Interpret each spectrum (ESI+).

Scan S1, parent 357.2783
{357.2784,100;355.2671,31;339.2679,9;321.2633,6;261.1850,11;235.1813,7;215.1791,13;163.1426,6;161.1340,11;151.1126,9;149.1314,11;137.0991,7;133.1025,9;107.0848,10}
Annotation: Tentative composition C24H37O2+. Observed at 5.7 min.

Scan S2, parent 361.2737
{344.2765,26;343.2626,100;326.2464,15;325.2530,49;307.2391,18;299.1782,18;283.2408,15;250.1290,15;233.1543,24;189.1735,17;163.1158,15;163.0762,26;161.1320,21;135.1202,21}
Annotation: Ion formula C23H37O3+; adduct and structure open. Much of the strong signal is not assigned to this ion. Observed at 5.7 min.

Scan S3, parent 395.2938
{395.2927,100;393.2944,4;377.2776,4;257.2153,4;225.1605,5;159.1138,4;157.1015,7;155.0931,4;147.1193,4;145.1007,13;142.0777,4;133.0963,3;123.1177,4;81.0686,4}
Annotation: Tentative composition C27H39O2+. Observed at 5.7 min.

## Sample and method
Source: Mus musculus
Mass spectrometer: Bruker impact HD (Q-TOF)
Time: embryonic day 15.5
Project: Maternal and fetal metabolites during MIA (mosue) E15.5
